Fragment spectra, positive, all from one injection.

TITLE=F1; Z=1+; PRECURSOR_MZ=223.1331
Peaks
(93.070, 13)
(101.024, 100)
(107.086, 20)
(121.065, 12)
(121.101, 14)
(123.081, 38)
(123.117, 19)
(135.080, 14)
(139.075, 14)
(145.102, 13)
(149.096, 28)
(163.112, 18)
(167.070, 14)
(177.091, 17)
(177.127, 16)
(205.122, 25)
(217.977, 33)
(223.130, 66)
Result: Mass differences fit H2O to 205.122, CH2O2 to 177.127, C2H6O to 177.091, C2H4O2 to 163.112. Low-mass fragments fit 145.102 C11H13+, 123.117 C9H15+, 123.081 C8H11O+, 121.101 C9H13+, 121.065 C8H9O+, 107.086 C8H11+, 101.024 C4H5O3+, 93.070 C7H9+. tR 6.0 min.

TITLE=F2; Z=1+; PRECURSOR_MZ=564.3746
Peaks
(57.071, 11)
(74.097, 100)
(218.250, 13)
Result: Ranked ion formulas (unconfirmed): C28H54NO10+ (54% of fragment height). Low-mass fragments fit 74.097 C4H12N+. tR 6.3 min.

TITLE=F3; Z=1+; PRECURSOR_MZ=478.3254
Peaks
(57.071, 9) C4H9+
(74.097, 100) C4H12N+
(87.045, 8) C4H7O2+
(89.060, 4)
(93.071, 5) C7H9+
(103.039, 23) C4H7O3+
(121.065, 20) C8H9O+
(131.071, 4)
(135.080, 4)
(165.091, 6) C10H13O2+
(303.327, 3)
(478.325, 75) C24H45N3NaO5+ precursor
Result: Ion C24H45N3NaO5+, likely [M+Na]+ of C24H45N3O5; structure open. Likely class: Fatty Acyls. Another ion of the same compound would help confirm this. Confidence 0.71. tR 6.3 min.

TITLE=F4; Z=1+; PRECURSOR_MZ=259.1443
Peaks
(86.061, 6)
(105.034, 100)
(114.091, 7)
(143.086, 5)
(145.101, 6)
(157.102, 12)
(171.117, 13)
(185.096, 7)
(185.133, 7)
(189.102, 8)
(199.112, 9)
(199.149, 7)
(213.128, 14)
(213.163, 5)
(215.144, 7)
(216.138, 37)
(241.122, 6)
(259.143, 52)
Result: Ranked ion formulas (unconfirmed): C15H19N2O2+ (76% of fragment height). The first would be C15H18N2O2 as [M+H]+. If C15H19N2O2+: peaks explained: 216.138 C14H18NO+, 199.112 C14H15O+, 189.102 C11H13N2O+, 185.133 C14H17+, 185.096 C13H13O+, 171.117 C13H15+, 157.102 C12H13+, 145.101 C11H13+, 143.086 C11H11+, 114.091 C6H12NO+, 105.034 C7H5O+, 86.061 C4H8NO+. Mass differences fit HNCO to 216.138. tR 6.5 min.

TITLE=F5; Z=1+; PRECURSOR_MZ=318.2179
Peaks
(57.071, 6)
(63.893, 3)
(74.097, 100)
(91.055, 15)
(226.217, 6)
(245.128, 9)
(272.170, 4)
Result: Ranked ion formulas (unconfirmed): C18H28N3O2+ (64% of fragment height). The first would be C18H27N3O2 as [M+H]+. If C18H28N3O2+: assigned ions: 91.055 C7H7+, 74.097 C4H12N+, 57.071 C4H9+. tR 6.7 min.

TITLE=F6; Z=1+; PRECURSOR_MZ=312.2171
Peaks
(57.071, 10) C4H9+
(58.066, 7) C3H8N+
(74.097, 100) C4H12N+
(124.959, 6)
(203.787, 5)
(219.231, 19)
(259.167, 5)
(303.328, 5)
(305.252, 5)
Result: Composition C17H30NO4+; not identified further. This scan alone may not settle the call. Confidence 0.97. tR 6.8 min.

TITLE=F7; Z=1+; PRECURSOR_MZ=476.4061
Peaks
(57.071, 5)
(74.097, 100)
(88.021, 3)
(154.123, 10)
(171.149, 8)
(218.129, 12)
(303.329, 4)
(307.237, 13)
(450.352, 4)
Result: Low-mass fragments fit 171.149 C9H19N2O+, 154.123 C9H16NO+, 74.097 C4H12N+. tR 7.1 min.

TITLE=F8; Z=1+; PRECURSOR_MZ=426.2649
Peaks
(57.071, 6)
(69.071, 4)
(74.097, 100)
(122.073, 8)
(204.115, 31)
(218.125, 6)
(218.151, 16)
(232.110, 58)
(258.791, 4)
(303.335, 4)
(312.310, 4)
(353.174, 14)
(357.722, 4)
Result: Ranked ion formulas (unconfirmed): C26H36NO4+ (63% of fragment height). Low-mass fragments fit 74.097 C4H12N+, 57.071 C4H9+. tR 7.4 min.

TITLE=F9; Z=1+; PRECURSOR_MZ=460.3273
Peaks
(57.071, 16) C4H9+
(69.070, 10) C5H9+
(74.097, 100)
(89.060, 37)
(107.086, 5) C8H11+
(111.117, 16) C8H15+
(121.065, 30) C8H9O+
(129.128, 9) C8H17O+
(133.086, 22)
(165.091, 9) C10H13O2+
(175.112, 17) C12H15O+
(217.239, 5)
(218.049, 23)
(231.173, 7)
(275.202, 9)
(302.376, 5)
(303.338, 7)
(391.820, 6)
Result: Ion formula probably C24H46NO7+. Confidence 0.69. tR 7.9 min.

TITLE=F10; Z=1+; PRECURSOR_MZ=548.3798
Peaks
(57.071, 10) C4H9+
(69.071, 8) C5H9+
(69.881, 4)
(74.097, 100)
(81.096, 5)
(89.060, 37) C4H9O2+
(111.117, 8) C8H15+
(121.065, 24) C8H9O+
(133.066, 7) C9H9O+
(133.086, 13) C6H13O3+
(165.092, 7) C10H13O2+
(166.956, 6)
(175.112, 9) C12H15O+
(218.029, 6) C7H8NO7+
(221.832, 9)
(231.175, 5) C16H23O+
(250.061, 5)
Result: Ion formula probably C28H54NO9+. Likely class: Benzene and substituted derivatives. Confidence 0.81. tR 8.0 min.

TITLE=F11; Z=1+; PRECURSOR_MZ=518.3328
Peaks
(57.071, 15) C4H9+
(69.071, 13) C5H9+
(74.097, 100)
(87.045, 61) C4H7O2+
(89.060, 29) C4H9O2+
(103.039, 97) C4H7O3+
(111.117, 18) C8H15+
(121.065, 34) C8H9O+
(129.128, 23) C8H17O+
(131.070, 28) C6H11O3+
(133.065, 13) C9H9O+
(135.081, 17) C9H11O+
(147.065, 10)
(165.091, 18) C10H13O2+
(175.112, 21) C12H15O+
(179.107, 11) C11H15O2+
(224.964, 10)
(275.201, 14) C18H27O2+
Result: Ion formula probably C26H48NO9+. Confidence 0.66. tR 8.1 min.

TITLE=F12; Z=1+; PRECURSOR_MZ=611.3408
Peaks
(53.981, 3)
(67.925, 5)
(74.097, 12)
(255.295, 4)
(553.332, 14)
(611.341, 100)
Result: Ion formula probably C30H52NaO11+. Another ion of the same compound would help confirm this. tR 8.2 min.

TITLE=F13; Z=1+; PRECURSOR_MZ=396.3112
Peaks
(57.071, 11) C4H9+
(74.097, 100) C4H12N+
(90.058, 6)
(103.979, 5)
(113.961, 6)
(285.155, 6)
Result: Ion formula probably C23H42NO4+. Confidence 0.89. tR 8.3 min.
Ranked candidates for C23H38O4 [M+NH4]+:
CCCCCCCCCCCCCCCCC1=C(O)C(=O)C=C(OC)C1=O: 0.08
2-(Heptadecyl)-3,6-dihydroxy-1,4-benzoquinone, CCCCCCCCCCCCCCCCCC1=C(O)C(=O)C=C(O)C1=O: 0.05
hexadecyl 3,4-dihydroxybenzoate, CCCCCCCCCCCCCCCCOC(=O)c1ccc(O)c(O)c1: 0.03
other: 0.84

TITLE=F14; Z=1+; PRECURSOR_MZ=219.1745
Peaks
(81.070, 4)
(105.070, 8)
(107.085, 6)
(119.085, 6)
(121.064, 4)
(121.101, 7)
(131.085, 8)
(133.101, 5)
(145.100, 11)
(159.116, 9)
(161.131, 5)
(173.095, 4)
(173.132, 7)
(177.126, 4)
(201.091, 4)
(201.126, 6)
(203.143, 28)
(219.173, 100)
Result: Low-mass fragments fit 121.101 C9H13+, 105.070 C8H9+, 81.070 C6H9+. tR 8.5 min.

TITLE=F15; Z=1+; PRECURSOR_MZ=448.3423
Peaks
(50.335, 5)
(57.071, 12) C4H9+
(74.097, 100) C4H12N+
(109.494, 4)
(292.546, 5)
(303.344, 11)
Result: Ion formula probably C27H46NO4+. Likely class: Benzodioxoles. Confidence 0.81. tR 8.9 min.

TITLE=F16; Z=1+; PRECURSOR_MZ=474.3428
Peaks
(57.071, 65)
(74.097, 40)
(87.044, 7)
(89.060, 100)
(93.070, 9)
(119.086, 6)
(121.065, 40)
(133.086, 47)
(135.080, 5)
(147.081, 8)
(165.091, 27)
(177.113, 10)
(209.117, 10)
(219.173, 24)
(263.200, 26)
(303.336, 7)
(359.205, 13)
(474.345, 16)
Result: Low-mass fragments fit 135.080 C9H11O+, 133.086 C6H13O3+, 121.065 C8H9O+, 119.086 C9H11+, 93.070 C7H9+, 89.060 C4H9O2+, 87.044 C4H7O2+, 74.097 C4H12N+. tR 9.9 min.

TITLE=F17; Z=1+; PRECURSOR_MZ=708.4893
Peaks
(57.071, 58) C4H9+
(73.065, 8) C4H9O+
(74.097, 7)
(87.045, 23) C4H7O2+
(89.060, 100) C4H9O2+
(117.839, 5)
(121.065, 25) C8H9O+
(133.086, 58) C6H13O3+
(147.081, 10) C10H11O+
(165.091, 8) C10H13O2+
(177.113, 14) C8H17O4+
(177.999, 5) C4H4NO7+
(200.841, 6)
(209.116, 6)
(233.190, 30) C16H25O+
(277.215, 30)
(395.028, 6)
Result: Likely Octoxynol-11, CC(C)(C)CC(C)(C)c1ccc(OCCOCCOCCOCCOCCOCCOCCOCCOCCOCCOCCO)cc1 (C36H66O12, [M+NH4]+). Likely class: Benzene and substituted derivatives. Confidence 0.75. tR 10.0 min.
Ranked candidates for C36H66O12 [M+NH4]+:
Octoxynol-11, CC(C)(C)CC(C)(C)c1ccc(OCCOCCOCCOCCOCCOCCOCCOCCOCCOCCOCCO)cc1: 0.75
CCCCCCCCc1ccc(OCCOCCOCCOCCOCCOCCOCCOCCOCCOCCOCCO)cc1: 0.03
other: 0.22

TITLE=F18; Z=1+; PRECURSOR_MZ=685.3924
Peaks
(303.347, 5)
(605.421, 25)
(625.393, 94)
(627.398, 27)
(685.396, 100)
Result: Composition C34H62KO11+; not identified further. Another ion of the same compound would help confirm this. tR 10.0 min.

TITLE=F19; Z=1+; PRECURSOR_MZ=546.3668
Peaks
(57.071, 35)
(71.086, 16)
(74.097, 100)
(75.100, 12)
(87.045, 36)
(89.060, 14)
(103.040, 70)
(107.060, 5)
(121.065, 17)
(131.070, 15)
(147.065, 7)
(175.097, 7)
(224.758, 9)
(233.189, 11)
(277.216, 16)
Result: Low-mass fragments fit 131.070 C6H11O3+, 121.065 C8H9O+, 103.040 C4H7O3+, 89.060 C4H9O2+, 87.045 C4H7O2+, 74.097 C4H12N+, 71.086 C5H11+. tR 10.1 min.

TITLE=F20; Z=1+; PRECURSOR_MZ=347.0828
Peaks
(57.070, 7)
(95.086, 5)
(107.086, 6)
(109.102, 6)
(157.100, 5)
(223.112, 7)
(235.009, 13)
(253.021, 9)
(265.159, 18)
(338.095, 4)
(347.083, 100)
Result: Low-mass fragments fit 109.102 C8H13+, 107.086 C8H11+, 95.086 C7H11+, 57.070 C4H9+. tR 10.2 min.

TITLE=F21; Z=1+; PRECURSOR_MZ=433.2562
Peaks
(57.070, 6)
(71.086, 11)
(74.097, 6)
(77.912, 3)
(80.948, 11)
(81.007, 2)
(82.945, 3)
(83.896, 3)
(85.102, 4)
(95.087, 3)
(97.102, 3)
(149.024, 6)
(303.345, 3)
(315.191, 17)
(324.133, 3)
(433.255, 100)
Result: Composition C23H38NaO6+; not identified further. Another ion of the same compound would help confirm this. tR 10.5 min.

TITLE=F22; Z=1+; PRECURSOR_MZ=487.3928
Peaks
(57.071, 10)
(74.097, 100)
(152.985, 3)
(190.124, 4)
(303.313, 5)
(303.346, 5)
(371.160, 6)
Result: Ranked ion formulas (unconfirmed): C27H55N2O3S+ (42% of fragment height). Low-mass fragments fit 74.097 C4H12N+. tR 11.3 min.

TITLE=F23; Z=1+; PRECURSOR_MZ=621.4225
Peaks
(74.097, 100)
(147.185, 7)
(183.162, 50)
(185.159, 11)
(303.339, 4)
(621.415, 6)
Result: Ranked ion formulas (unconfirmed): C33H57N4O7+ (56% of fragment height). Low-mass fragments fit 74.097 C4H12N+. tR 11.4 min.

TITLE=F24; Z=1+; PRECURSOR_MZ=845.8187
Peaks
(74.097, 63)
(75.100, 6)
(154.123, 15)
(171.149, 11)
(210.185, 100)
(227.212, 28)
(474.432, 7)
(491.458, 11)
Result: Low-mass fragments fit 154.123 C9H16NO+, 74.097 C4H12N+. tR 12.3 min.

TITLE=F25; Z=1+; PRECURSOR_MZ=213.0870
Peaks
(73.029, 100) C3H5O2+
(141.066, 76) C6H9N2O2+
(213.087, 50) C9H13N2O4+ precursor
Result: Ion C9H13N2O4+, likely [M+H]+ of C9H12N2O4; structure open. Confidence 0.84. tR 13.1 min.

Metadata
Source given for the study: environmental samples
Instrument: Q Exactive HF
Preparation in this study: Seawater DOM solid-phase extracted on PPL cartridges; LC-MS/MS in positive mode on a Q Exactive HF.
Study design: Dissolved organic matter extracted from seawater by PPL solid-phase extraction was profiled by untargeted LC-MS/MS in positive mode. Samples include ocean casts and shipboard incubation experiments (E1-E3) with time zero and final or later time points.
Run details: material: seawater dissolved organic matter; extract: PPL solid-phase extraction; method: LC-MS/MS positive mode, Q Exactive HF; setting: incubation experiment E2
Data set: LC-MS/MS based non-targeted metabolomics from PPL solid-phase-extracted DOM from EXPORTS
Keywords: DOM, LC-MS/MS
Repository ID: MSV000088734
